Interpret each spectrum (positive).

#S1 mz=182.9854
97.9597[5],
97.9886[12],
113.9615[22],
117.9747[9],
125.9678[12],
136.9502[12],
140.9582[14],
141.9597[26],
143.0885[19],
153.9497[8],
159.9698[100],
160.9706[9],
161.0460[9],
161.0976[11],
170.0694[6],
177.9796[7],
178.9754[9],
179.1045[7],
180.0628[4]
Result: Likely inorganic or metal-containing ion. A better scan would help confirm this. (p = 0.78). Elutes at 3.0 min.

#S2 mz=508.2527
95.0480[14] "C6H7O+",
161.0149[12],
161.0609[37] "C10H9O2+",
162.0427[12],
185.1361[15],
188.1143[14],
191.0816[16],
196.1510[12],
201.0932[19],
221.1716[11],
231.0622[12],
235.1120[20] "C17H15O+",
245.0697[12],
246.1222[13],
261.0774[13] "C14H13O5+",
261.1153[11],
315.1506[12],
339.1940[17] "C22H27O3+ (loss of C4H11NO6)",
359.1909[12],
367.1930[24],
369.2049[29] "C23H29O4+ (loss of C3H9NO5)",
377.1970[37] "C21H29O6+ (loss of C5H9NO3)",
393.2013[12],
403.1488[12],
409.1999[18] "C25H29O5+ (loss of CH9NO4)",
410.1991[15] "C24H28NO5+ (loss of C2H10O4)",
411.2221[14],
413.1873[15],
424.1240[13],
427.2113[20] "C25H31O6+ (loss of CH7NO3)",
428.2096[17] "C24H30NO6+ (loss of C2H8O3)",
431.2019[25] "C24H31O7+ (loss of C2H7NO2)",
455.2076[11] "C26H31O7+ (loss of 2 H2O + NH3)",
473.2184[100] "C26H33O8+ (loss of H2O + NH3)",
474.2216[16],
491.2332[16]
Result: Tentative composition C26H38NO9+. (p = 0.60). Elutes at 3.0 min.

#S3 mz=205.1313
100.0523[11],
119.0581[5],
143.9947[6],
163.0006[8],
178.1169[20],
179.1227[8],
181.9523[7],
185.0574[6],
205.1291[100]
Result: Tentative composition C10H18N2NaO+. A better scan would help confirm this. Elutes at 2.9 min.

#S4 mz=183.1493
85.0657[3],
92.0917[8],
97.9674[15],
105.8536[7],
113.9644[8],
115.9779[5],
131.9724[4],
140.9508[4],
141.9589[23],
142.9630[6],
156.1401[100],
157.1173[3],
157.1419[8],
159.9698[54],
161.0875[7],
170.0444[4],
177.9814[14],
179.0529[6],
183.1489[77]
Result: The ion is C10H19N2O+. A better scan would help confirm this. Some main peaks are unassigned, so the spectrum may be mixed. Elutes at 2.9 min.

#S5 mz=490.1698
105.0340[30] "C7H5O+",
106.0349[2],
127.0392[1],
179.1851[2],
181.0948[1],
224.1070[100] "C15H14NO+",
225.1109[9],
226.1161[1],
242.1176[50] "C15H16NO2+",
243.1234[4],
245.0811[5] "C14H13O4+"
Result: Tentative composition C24H28NO10+. (p = 0.77). Elutes at 3.1 min.

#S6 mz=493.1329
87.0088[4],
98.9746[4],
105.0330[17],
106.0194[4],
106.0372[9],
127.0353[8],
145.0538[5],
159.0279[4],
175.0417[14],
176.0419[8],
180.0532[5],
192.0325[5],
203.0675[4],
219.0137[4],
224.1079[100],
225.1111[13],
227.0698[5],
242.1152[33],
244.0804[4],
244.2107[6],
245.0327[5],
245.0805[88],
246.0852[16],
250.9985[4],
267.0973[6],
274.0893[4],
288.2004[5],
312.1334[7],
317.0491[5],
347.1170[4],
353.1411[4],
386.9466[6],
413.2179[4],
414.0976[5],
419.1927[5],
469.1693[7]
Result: The ion is C23H25O12+. Elutes at 3.1 min.

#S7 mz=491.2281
81.0334[7] "C5H5O+",
101.0521[7],
105.0143[6],
105.0347[42] "C7H5O+",
145.0645[11] "C10H9O+",
167.0654[6] "C4H11N2O5+",
187.0750[7] "C12H11O2+",
190.9540[7],
197.1330[7] "C15H17+",
223.1565[8],
224.1066[100] "C15H14NO+",
225.0087[7],
225.1064[16],
225.1474[8] "C13H21O3+",
232.0922[6] "C8H14N3O5+",
242.1188[54] "C15H16NO2+",
243.1303[7],
245.0791[9],
246.0882[14] "C12H12N3O3+",
259.2696[6],
289.1797[6] "C18H25O3+",
367.1841[9],
369.1858[6],
385.1981[6] "C23H29O5+ (loss of C4H2N4)",
387.1783[8],
393.2091[7],
409.1954[13],
413.1987[13] "C25H25N4O2+ (loss of C2H6O3)",
417.0349[7],
427.2087[10],
428.2155[7],
443.0897[6],
455.2069[6] "C27H27N4O3+ (loss of 2 H2O)",
473.2151[16] "C27H29N4O4+ (loss of H2O)",
474.2147[7],
485.1016[6]
Result: Tentative composition C27H31N4O5+. (p = 0.59). Elutes at 3.0 min.

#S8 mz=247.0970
101.0174[1],
115.0516[3],
128.0633[1],
129.0713[2],
131.0487[1],
132.0540[2],
142.0769[2],
145.0529[1],
147.0438[3],
152.0642[1],
155.0851[2],
169.0628[2],
170.0720[2],
173.0928[1],
175.0413[7],
176.0448[2],
183.0815[2],
185.0607[4],
186.0706[1],
187.0350[1],
187.0693[1],
189.0565[6],
190.0630[2],
196.2495[1],
211.0760[4],
213.0559[12] "C13H9O3+ (loss of CH6O)",
214.0619[16],
215.0785[1],
227.0705[4],
228.9788[1],
229.0860[100] "C14H13O3+ (loss of H2O)",
230.0873[13],
247.0960[88] "C14H15O4+ precursor"
Result: [M+H]+ of C14H14O4; best candidate, uncertain: Marmesin, CC(C)(O)C1Cc2cc3ccc(=O)oc3cc2O1. Class: Coumarins and derivatives. (p = 0.65). Elutes at 3.1 min.
Chance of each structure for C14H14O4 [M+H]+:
  0.65 Marmesin, CC(C)(O)C1Cc2cc3ccc(=O)oc3cc2O1
  0.09 Aegelinol, CC1(C)Oc2cc3oc(=O)ccc3cc2CC1O
  0.03 CC(C)(O)C1COc2cc3oc(=O)ccc3cc21
  0.23 not listed

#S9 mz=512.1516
95.0426[1],
138.0128[2],
141.0479[1],
162.1294[2],
173.1392[2],
188.0733[2],
192.0344[2],
203.0470[2] "C13H8NaO+",
224.1073[5] "C15H14NO+",
225.1121[3] "C12H17O4+",
244.0966[7] "C14H14NO3+",
245.0780[2] "C12H14NaO4+",
246.0833[2] "C6H16NO9+",
248.1009[2],
264.1025[9] "C17H14NO2+",
265.0467[2] "C14H10NaO4+",
265.1052[3],
267.0807[2] "C20H11O+",
281.0739[3],
289.0552[3],
290.0541[2],
298.0748[3],
367.1847[2],
378.7307[2],
411.0867[2],
426.1534[9],
427.1583[2],
428.2290[2],
442.1260[2],
460.1330[5],
468.0937[2] "C21H19NNaO10+ (loss of C3H8)",
468.1600[34] "C23H27NNaO8+ (loss of CO2)",
469.1654[8],
509.2371[2],
510.1653[2],
512.1518[100] "C24H27NNaO10+ precursor"
Result: C24H27NNaO10+; most likely C24H27NO10 as [M+Na]+. No structure assigned. (p = 0.73). Elutes at 3.1 min.

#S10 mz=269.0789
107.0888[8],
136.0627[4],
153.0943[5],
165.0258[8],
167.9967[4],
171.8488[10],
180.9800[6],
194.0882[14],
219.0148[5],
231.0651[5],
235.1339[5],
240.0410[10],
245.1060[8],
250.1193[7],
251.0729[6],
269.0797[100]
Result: The ion is C14H14NaO4+. Another ion of the same compound would help confirm this. Elutes at 2.9 min.

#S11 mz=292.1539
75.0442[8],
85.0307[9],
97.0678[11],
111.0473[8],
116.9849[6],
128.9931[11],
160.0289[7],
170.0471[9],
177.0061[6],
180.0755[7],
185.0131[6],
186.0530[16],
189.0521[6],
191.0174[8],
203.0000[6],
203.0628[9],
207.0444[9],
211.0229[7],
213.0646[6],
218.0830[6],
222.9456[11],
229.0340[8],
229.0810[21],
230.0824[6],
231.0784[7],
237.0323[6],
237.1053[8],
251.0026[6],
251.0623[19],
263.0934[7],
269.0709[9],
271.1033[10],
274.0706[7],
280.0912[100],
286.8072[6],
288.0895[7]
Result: Tentative composition C16H22NO4+. A better scan would help confirm this. Some main peaks are unassigned, so the spectrum may be mixed. Elutes at 3.0 min.

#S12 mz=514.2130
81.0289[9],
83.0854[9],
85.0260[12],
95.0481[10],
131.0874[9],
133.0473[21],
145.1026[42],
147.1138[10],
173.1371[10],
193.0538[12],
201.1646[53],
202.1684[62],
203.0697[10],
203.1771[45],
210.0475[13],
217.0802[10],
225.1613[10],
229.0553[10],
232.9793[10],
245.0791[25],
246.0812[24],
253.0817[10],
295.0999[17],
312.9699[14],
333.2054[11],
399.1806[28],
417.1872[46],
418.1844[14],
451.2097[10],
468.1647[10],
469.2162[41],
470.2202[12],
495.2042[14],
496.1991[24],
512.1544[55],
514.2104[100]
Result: Tentative composition C26H34NaO9+. What was isolated is the M+1 isotope of that ion. (p = 0.70). Elutes at 3.0 min.

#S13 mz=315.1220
81.0373[10],
84.9545[4],
149.0156[7],
149.0602[100] "C9H9O2+ (loss of C9H10O3)",
177.0381[4],
191.0246[7],
203.0836[8] "C16H11+ (loss of C2H8O5)",
211.0626[4],
215.1423[6] "C15H19O+ (loss of C3O4)",
218.0539[6],
220.0913[6],
225.1641[6],
228.0888[7],
229.1151[6],
231.0625[7],
237.1269[5] "C17H17O+ (loss of CH2O4)",
243.0701[7],
251.0705[5] "C16H11O3+ (loss of C2H8O2)",
253.1082[8],
259.1708[10],
260.1227[5],
267.0645[5] "C16H11O4+ (loss of C2H8O)",
279.1800[5],
287.0306[4],
291.0663[5],
293.0347[14],
295.0424[6],
298.2012[7],
302.0602[5],
303.0507[6],
313.0754[5],
313.1504[6]
Result: [M+H]+ of C18H18O5; best candidate, uncertain: Diethylene glycol dibenzoate, O=C(OCCOCCOC(=O)c1ccccc1)c1ccccc1. A better scan would help confirm this. (p = 0.53). Elutes at 3.0 min.
Chance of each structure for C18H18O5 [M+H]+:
  0.53 Diethylene glycol dibenzoate, O=C(OCCOCCOC(=O)c1ccccc1)c1ccccc1
  0.47 not listed

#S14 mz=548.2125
105.0332[32] "C7H5O+",
106.0394[3],
113.9646[2],
149.1000[2],
169.0507[2],
183.0651[3],
194.0488[2],
198.9874[3],
203.0685[3],
207.0621[4],
224.0644[5],
224.1072[100] "C15H14NO+",
225.1115[22],
242.0769[2],
242.1180[69] "C15H16NO2+",
243.1227[16],
244.1293[4],
299.9204[2],
310.0790[3],
336.1469[2],
375.1262[2],
380.1201[2],
390.1755[3],
402.0667[3],
460.1274[2],
469.2173[2],
506.6115[3],
509.2343[2],
516.9979[3],
526.0074[2],
526.9604[2],
527.0071[5],
527.4732[3],
530.4899[3],
537.0060[3],
548.2077[12] "C27H34NO11+ precursor"
Result: Tentative composition C27H34NO11+. A better scan would help confirm this. (p = 0.82). Elutes at 3.1 min.

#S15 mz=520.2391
85.0268[38] "C4H5O2+",
127.0708[8],
129.0541[53] "C6H9O3+",
140.0545[10],
144.0566[8],
147.0648[36] "C6H11O4+",
164.0954[25],
167.0699[30] "C9H11O3+",
187.0768[16] "C12H11O2+",
189.0701[9] "C15H9+",
195.1022[100] "C11H15O3+",
204.0791[13] "C15H10N+",
207.1009[33] "C12H15O3+",
219.0820[9] "C16H11O+",
219.1031[10] "C13H15O3+",
221.1230[13],
237.1134[10] "C13H17O4+",
239.1241[9],
245.1110[8],
249.1192[8],
253.1135[9],
257.1048[8],
275.0898[8] "C15H15O5+",
288.0899[8] "C8H18NO10+",
305.1398[32],
306.1447[16],
323.1462[13] "C17H23O6+ (loss of C6H15NO6)",
341.1492[42],
355.0806[9],
436.2350[8],
456.5031[10],
475.5133[9],
498.4830[9],
498.9941[10],
507.4871[12],
509.3582[10]
Result: Tentative composition C23H38NO12+. (p = 0.83). Elutes at 3.0 min.

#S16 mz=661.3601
95.0975[8],
107.0863[12] "C8H11+",
119.0874[14],
133.1001[39] "C10H13+",
137.0960[31] "C9H13O+",
145.0644[16] "C10H9O+",
145.0997[16] "C11H13+",
149.1358[13],
152.0878[12],
159.1148[10],
167.0737[9],
170.1090[9],
175.1097[10],
197.0542[8],
227.1809[11] "C17H23+",
229.1516[9],
231.1769[9],
245.1220[11],
298.1189[9],
337.1066[25] "C20H17O5+",
391.2244[13] "C26H31O3+",
409.2311[9],
445.2700[16],
464.3023[10],
481.2925[69] "C30H41O5+ (loss of C6H12O6)",
482.2970[32],
499.3006[15] "C30H43O6+ (loss of C6H10O5)",
500.3101[10],
519.2567[10] "C28H39O9+ (loss of C8H14O2)",
583.2180[9],
587.4484[10],
643.3002[10],
643.3533[27],
644.3524[21],
645.3416[18],
661.3522[100] "C36H53O11+ precursor"
Result: Tentative composition C36H53O11+. A better scan would help confirm this. (p = 0.73). Elutes at 3.1 min.

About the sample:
Organism or sample type: Citrus sinensis
Acquired on: maXis 4G
Preparation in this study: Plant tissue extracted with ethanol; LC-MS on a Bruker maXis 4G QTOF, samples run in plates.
Hlb disease rating: 3
Strain: Hamlin
Material: Roots
Health: Sick
Genotype: rootstock: Swingle
Data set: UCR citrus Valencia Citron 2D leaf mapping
